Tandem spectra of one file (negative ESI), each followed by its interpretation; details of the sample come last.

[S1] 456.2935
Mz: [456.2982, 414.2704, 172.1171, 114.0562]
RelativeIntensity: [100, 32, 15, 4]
ion: ["C20H38N7O5- precursor", "C19H36N5O5- (loss of CH2N2)", null, "C5H8NO2-"]
Assignment: Ion C20H38N7O5-, likely [M-H]- of C20H39N7O5; structure open. This scan alone may not settle the call. Estimated probability 0.90. RT = 303 s Energy setting: 30.

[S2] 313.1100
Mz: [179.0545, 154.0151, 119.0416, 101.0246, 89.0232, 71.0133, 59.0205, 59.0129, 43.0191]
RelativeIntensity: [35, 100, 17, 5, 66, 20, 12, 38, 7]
ion: ["C6H11O6-", null, null, "C4H5O3-", "C3H5O3-", "C3H3O2-", null, "C2H3O2-", "C2H3O-"]
Assignment: Ion C11H21O10-, likely [M-H]- of C11H22O10; structure open. This scan alone may not settle the call. Estimated probability 0.80. RT = 286 s Energy setting: 30.

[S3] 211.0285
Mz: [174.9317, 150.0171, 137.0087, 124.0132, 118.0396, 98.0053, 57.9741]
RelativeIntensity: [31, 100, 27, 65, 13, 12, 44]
ion: [null, null, "C4HN4O2- (loss of C3H6S)", null, "C6H4N3- (loss of CH3NO2S)", "C4H4NS-", "CNS-"]
Assignment: Ion C7H7N4O2S-, likely [M-H]- of C7H8N4O2S; structure open. This scan alone may not settle the call. Estimated probability 0.81. RT = 304 s Energy setting: 30.

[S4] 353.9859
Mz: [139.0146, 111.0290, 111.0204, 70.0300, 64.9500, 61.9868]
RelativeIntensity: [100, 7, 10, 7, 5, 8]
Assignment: Candidate ion formulas, none certain: C12H8N3O6S2-, score 0.59. Top candidate: [M-H]- of C12H9N3O6S2. Assuming C12H8N3O6S2-: main product ions: 139.0146 C5H3N2O3-, 111.0204 C4H3N2O2-. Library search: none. RT = 302 s Energy setting: 30.

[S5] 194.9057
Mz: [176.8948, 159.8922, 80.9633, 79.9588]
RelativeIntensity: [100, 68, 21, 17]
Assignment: Reads as inorganic or metal-containing ion. This scan alone may not settle the call. Estimated probability 0.78. The spectrum may be mixed. RT = 290 s Energy setting: 30.

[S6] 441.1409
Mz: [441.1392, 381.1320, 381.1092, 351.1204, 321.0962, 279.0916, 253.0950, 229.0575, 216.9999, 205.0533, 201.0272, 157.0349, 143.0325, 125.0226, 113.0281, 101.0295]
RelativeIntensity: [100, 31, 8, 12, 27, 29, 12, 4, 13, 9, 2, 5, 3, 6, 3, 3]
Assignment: Ion formula probably C20H25O11-. This scan alone may not settle the call. RT = 288 s Energy setting: 30.

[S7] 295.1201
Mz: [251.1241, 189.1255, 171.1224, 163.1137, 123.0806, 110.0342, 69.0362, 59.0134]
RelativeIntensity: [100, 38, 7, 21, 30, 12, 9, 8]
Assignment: Ion formula probably C15H19O6-. This scan alone may not settle the call. Some main peaks are unassigned, so the spectrum may be mixed. RT = 297 s Energy setting: 30.

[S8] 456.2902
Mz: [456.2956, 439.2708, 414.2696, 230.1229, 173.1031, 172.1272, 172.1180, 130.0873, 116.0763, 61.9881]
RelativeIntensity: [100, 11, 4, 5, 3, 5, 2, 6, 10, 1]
ion: ["C20H38N7O5- precursor", "C20H35N6O5- (loss of NH3)", "C19H36N5O5- (loss of CH2N2)", null, "C6H13N4O2-", null, null, "C6H12NO2-", null, null]
Assignment: Composition C20H38N7O5-; not identified further. This scan alone may not settle the call. Estimated probability 0.97. RT = 297 s Energy setting: 30.

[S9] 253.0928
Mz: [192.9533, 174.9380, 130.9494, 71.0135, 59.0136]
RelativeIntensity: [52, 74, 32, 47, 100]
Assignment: Ion formula probably C9H17O8-. Some main peaks are unassigned, so the spectrum may be mixed. RT = 287 s Energy setting: 30.

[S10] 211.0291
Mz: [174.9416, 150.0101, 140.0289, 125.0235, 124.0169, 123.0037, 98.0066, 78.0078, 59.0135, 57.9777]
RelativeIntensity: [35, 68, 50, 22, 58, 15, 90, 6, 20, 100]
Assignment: Ion C7H7N4O2S-, likely [M-H]- of C7H8N4O2S; structure open. Some main peaks are unassigned, so the spectrum may be mixed. RT = 300 s Energy setting: 30.

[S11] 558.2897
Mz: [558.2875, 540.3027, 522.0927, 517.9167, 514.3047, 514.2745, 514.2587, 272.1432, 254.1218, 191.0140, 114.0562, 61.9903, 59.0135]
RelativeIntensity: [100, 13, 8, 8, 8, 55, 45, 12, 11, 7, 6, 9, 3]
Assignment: Small ions: 114.0562 C5H8NO2-, 59.0135 C2H3O2-. Formula: undetermined. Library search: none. RT = 305 s Energy setting: 30.

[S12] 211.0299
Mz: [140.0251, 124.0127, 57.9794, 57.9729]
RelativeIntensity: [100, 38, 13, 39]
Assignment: Composition C7H7N4O2S-; not identified further. This scan alone may not settle the call. Some main peaks are unassigned, so the spectrum may be mixed. RT = 302 s Energy setting: 30.

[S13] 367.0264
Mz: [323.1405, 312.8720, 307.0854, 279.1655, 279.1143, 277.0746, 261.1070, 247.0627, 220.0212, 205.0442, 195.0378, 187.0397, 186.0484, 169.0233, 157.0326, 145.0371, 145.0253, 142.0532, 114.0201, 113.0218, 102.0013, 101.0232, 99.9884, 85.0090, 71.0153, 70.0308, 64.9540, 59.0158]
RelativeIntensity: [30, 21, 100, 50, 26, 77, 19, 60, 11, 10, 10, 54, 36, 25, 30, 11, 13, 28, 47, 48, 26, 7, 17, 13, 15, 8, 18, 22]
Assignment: Small ions: 114.0201 C4H4NO3-, 71.0153 C3H3O2-, 70.0308 C3H4NO-. Formula: undetermined. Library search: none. The spectrum may be mixed. RT = 295 s Energy setting: 30.

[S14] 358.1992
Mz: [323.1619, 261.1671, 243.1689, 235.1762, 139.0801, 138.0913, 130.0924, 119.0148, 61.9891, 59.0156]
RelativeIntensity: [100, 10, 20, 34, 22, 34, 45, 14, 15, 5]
ion: ["C16H23N2O5- (loss of H2O + NH3)", null, "C12H23N2O3-", null, null, "C8H12NO-", null, null, null, null]
Assignment: Composition C16H28N3O6-; not identified further. Likely class: Polypeptides. This scan alone may not settle the call. Estimated probability 0.96. RT = 295 s Energy setting: 30.

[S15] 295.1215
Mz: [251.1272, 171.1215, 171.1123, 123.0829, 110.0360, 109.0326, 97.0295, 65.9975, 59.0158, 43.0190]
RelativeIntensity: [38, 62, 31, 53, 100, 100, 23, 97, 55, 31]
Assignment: Small ions: 123.0829 C8H11O-, 43.0190 C2H3O-. Formula: undetermined. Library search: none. RT = 296 s Energy setting: 30.

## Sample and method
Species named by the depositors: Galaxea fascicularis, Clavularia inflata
Mass spectrometer: ABI Sciex 6600 TripleTOF
Preparation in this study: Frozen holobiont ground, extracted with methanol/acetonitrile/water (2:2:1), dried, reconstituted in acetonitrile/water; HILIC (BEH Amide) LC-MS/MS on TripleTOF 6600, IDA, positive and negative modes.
Run details: treatment: control (27 °C); material: whole coral holobiont; time: 72 h; method: HILIC, negative mode
Study: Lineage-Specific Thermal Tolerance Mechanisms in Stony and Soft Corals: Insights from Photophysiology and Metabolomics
